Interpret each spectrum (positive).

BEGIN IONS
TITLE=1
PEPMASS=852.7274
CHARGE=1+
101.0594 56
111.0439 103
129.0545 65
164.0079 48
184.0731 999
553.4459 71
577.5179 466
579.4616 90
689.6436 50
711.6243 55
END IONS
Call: Small ions: 129.0545 C6H9O3+, 111.0439 C6H7O2+, 101.0594 C5H9O2+. No formula scored well. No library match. Eluted at 66.9 min.

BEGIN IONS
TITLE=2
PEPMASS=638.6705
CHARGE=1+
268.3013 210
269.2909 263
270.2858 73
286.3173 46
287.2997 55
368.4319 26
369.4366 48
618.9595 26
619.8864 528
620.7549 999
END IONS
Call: Best ion formula, uncertain: C42H86NO2+. What was isolated is the M+2 isotope of that ion. Eluted at 66.9 min.

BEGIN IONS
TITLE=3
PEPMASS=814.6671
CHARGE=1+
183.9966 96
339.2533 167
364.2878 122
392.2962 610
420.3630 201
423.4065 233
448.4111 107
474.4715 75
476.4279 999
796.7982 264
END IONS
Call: The ion is C47H93NO7P+. A better scan would help confirm this. Eluted at 67.1 min.

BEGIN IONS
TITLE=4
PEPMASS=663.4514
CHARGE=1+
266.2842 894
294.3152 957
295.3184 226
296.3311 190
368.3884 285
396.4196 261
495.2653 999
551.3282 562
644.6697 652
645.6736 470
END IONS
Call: The ion is C42H64O4P+. A better scan would help confirm this. Much of the strong signal is not assigned to this ion. Eluted at 67.1 min.

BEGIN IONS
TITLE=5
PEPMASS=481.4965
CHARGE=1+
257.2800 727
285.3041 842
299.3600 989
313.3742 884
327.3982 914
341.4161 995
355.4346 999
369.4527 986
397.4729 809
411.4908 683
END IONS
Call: Best ion formula, uncertain: C32H65O2+. A better scan would help confirm this. Much of the strong signal is not assigned to this ion. Eluted at 67.3 min.

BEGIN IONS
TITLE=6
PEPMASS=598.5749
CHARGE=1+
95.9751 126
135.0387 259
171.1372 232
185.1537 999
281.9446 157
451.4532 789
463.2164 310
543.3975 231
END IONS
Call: Best ion formula, uncertain: C37H76NO4+. A better scan would help confirm this. Eluted at 67.5 min.

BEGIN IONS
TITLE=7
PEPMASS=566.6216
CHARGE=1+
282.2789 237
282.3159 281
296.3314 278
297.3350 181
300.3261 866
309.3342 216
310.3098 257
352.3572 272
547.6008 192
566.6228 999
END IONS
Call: Best ion formula, uncertain: C38H80NO+. Eluted at 67.6 min.
Candidates for C38H79NO [M+H]+, with the chance of each: 10% CCCCCCCCCCCCCCCCCCC[NH+]([O-])CCCCCCCCCCCCCCCCCCC (in silico); 90% something else
Fragment ions: 566.6228 = C38H80NO+ precursor; 300.3261 = C19H42NO+; 296.3314 = C20H42N+; 282.3159 = C19H40N+

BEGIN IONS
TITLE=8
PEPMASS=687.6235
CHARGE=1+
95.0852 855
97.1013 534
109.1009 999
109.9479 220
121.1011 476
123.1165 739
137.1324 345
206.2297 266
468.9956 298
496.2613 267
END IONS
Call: Best ion formula, uncertain: C43H84NaO4+. This ion alone may not settle the call. Eluted at 68.1 min.
Fragment ions: 137.1324 = C10H17+; 123.1165 = C9H15+; 121.1011 = C9H13+; 109.1009 = C8H13+; 97.1013 = C7H13+; 95.0852 = C7H11+

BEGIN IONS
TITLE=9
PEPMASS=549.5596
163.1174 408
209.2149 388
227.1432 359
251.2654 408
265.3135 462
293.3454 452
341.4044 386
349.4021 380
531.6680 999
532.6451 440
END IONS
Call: Best ion formula, uncertain: C37H73O2+. A better scan would help confirm this. Eluted at 68.1 min.

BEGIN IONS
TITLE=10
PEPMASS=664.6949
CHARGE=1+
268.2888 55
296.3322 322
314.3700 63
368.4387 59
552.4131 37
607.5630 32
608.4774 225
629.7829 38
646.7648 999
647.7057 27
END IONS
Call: The ion is C44H90NO2+. A better scan would help confirm this. Much of the strong signal is not assigned to this ion. Eluted at 68.2 min.

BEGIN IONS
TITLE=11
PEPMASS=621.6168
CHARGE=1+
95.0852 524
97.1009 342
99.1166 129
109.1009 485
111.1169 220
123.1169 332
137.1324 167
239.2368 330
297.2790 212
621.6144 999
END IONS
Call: Tentative formulas, best first: C41H81O3+, score 0.84. Top candidate: [M+H]+ of C41H80O3. Under C41H81O3+: assigned ions: 297.2790 C19H37O2+, 239.2368 C16H31O+, 137.1324 C10H17+, 123.1169 C9H15+, 111.1169 C8H15+, 109.1009 C8H13+, 99.1166 C7H15+, 97.1009 C7H13+, 95.0852 C7H11+. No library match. Eluted at 68.2 min.

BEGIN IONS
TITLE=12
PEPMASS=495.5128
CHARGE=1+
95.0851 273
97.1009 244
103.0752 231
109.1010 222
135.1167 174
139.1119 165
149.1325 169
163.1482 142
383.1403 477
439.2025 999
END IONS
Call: Best ion formula, uncertain: C33H67O2+. Eluted at 68.2 min.
Fragment ions: 163.1482 = C12H19+; 149.1325 = C11H17+; 139.1119 = C9H15O+; 135.1167 = C10H15+; 109.1010 = C8H13+; 103.0752 = C5H11O2+; 97.1009 = C7H13+; 95.0851 = C7H11+

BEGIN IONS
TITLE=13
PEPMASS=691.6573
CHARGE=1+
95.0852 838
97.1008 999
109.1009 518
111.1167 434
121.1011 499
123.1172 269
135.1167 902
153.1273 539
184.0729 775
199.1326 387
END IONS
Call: Tentative formulas, best first: C45H87O4+, score 0.55. Top candidate: [M+H]+ of C45H86O4. Under C45H87O4+: fragments: 199.1326 C11H19O3+, 153.1273 C10H17O+, 135.1167 C10H15+, 123.1172 C9H15+, 121.1011 C9H13+, 111.1167 C8H15+, 109.1009 C8H13+, 97.1008 C7H13+, 95.0852 C7H11+. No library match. Eluted at 68.2 min.

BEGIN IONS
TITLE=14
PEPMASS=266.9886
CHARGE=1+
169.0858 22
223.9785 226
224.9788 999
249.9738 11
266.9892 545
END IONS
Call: Likely inorganic or metal-containing ion. Eluted at 68.3 min.

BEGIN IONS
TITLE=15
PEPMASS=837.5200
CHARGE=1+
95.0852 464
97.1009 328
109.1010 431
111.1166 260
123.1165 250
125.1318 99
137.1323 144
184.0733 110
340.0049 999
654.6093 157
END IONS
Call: Small ions: 137.1323 C10H17+, 125.1318 C9H17+, 123.1165 C9H15+, 111.1166 C8H15+, 109.1010 C8H13+, 97.1009 C7H13+, 95.0852 C7H11+. No formula scored well. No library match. Eluted at 68.5 min.

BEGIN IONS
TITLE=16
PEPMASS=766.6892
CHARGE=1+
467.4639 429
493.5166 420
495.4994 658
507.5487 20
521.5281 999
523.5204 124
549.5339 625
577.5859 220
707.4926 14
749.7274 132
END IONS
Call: The ion is C47H92NO6+. A better scan would help confirm this. Eluted at 68.5 min.

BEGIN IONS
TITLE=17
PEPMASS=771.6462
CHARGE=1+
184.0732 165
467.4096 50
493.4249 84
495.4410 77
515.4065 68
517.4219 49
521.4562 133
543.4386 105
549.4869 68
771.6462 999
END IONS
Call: No formula scored well. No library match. Eluted at 68.6 min.

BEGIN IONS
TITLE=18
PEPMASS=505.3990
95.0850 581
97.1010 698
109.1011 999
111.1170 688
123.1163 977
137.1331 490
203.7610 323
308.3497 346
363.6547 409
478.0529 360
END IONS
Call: Best ion formula, uncertain: C30H53N2O4+. Eluted at 68.6 min.
Fragment ions: 137.1331 = C10H17+; 123.1163 = C9H15+; 111.1170 = C8H15+; 109.1011 = C8H13+; 97.1010 = C7H13+; 95.0850 = C7H11+

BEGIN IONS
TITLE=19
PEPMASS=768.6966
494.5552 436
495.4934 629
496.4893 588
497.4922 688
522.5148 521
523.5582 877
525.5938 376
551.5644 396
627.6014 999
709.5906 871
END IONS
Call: Best ion formula, uncertain: C47H92NO6+. What was isolated is the M+2 isotope of that ion. Eluted at 68.7 min.

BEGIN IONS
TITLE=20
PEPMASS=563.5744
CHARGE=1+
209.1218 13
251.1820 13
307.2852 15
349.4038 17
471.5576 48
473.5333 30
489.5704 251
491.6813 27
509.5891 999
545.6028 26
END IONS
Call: Likely inorganic or metal-containing ion. A better scan would help confirm this. Eluted at 68.7 min.

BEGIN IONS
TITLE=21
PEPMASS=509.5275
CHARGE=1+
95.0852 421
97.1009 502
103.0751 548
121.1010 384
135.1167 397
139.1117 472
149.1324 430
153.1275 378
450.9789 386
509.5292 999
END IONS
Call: [M+H]+ of C34H68O2; a weak lead is Methyl Tritriacontanoate, CCCCCCCCCCCCCCCCCCCCCCCCCCCCCCCCC(=O)OC or something close to it. Likely class: Fatty Acyls. Eluted at 68.7 min.
Candidates for C34H68O2 [M+H]+, with the chance of each: 14% Methyl Tritriacontanoate, CCCCCCCCCCCCCCCCCCCCCCCCCCCCCCCCC(=O)OC; 8% decyl tetracosanoate, CCCCCCCCCCCCCCCCCCCCCCCC(=O)OCCCCCCCCCC; 6% octyl hexacosanoate, CCCCCCCCCCCCCCCCCCCCCCCCCC(=O)OCCCCCCCC; 72% something else
Fragment ions: 509.5292 = C34H69O2+ precursor; 153.1275 = C10H17O+; 149.1324 = C11H17+; 139.1117 = C9H15O+; 135.1167 = C10H15+; 121.1010 = C9H13+; 103.0751 = C5H11O2+; 97.1009 = C7H13+; 95.0852 = C7H11+

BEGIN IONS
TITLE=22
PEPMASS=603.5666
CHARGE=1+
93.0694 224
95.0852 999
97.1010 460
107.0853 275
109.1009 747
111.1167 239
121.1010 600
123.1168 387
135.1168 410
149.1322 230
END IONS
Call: Small ions: 149.1322 C11H17+, 135.1168 C10H15+, 123.1168 C9H15+, 121.1010 C9H13+, 111.1167 C8H15+, 109.1009 C8H13+, 107.0853 C8H11+, 97.1010 C7H13+, 95.0852 C7H11+, 93.0694 C7H9+. No formula scored well. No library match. Eluted at 68.8 min.

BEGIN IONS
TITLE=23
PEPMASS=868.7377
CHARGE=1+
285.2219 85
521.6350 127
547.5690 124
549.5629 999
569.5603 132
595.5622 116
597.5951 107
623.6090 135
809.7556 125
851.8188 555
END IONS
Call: Best ion formula, uncertain: C55H98NO6+. Eluted at 68.9 min.

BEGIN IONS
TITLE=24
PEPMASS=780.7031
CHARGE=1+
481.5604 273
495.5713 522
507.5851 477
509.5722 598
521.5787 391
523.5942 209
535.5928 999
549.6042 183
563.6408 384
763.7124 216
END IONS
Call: The ion is C48H94NO6+. A better scan would help confirm this. Eluted at 69.0 min.

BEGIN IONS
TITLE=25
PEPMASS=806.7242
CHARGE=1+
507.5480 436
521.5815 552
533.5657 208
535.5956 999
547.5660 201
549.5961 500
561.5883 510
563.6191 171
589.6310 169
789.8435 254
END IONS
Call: The ion is C50H96NO6+. A better scan would help confirm this. Eluted at 69.2 min.

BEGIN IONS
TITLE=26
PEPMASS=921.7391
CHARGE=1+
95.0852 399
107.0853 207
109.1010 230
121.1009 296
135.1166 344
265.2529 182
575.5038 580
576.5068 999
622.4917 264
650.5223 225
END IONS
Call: Small ions: 135.1166 C10H15+, 121.1009 C9H13+, 109.1010 C8H13+, 107.0853 C8H11+, 95.0852 C7H11+. No formula scored well. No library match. Eluted at 69.3 min.

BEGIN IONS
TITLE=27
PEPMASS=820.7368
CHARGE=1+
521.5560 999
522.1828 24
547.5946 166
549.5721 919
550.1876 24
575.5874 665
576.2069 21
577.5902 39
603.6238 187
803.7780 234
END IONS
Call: The ion is C51H98NO6+. A better scan would help confirm this. Eluted at 69.5 min.

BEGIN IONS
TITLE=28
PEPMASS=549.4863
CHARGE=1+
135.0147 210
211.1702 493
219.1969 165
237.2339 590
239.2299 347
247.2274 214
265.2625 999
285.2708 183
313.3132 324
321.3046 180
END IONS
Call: The ion is C35H65O4+. A better scan would help confirm this. Eluted at 69.5 min.

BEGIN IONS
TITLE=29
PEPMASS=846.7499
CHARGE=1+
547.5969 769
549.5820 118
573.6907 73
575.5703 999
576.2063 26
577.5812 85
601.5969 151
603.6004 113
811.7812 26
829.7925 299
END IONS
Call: Best ion formula, uncertain: C53H100NO6+. A better scan would help confirm this. Much of the strong signal is not assigned to this ion. Eluted at 69.6 min.

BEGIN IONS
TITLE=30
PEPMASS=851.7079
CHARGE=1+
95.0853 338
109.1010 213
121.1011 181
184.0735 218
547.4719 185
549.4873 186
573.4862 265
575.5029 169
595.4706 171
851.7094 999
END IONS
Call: Small ions: 121.1011 C9H13+, 109.1010 C8H13+, 95.0853 C7H11+. No formula scored well. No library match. Eluted at 69.9 min.

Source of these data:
Species: Homo sapiens
Mass spectrometer: LTQ Orbitrap Velos
This injection: method: lipidomics, positive mode; treatment: MERS-CoV expressing RFP infection; time: 12 hours; material: Calu-3 2B4 cells
Project: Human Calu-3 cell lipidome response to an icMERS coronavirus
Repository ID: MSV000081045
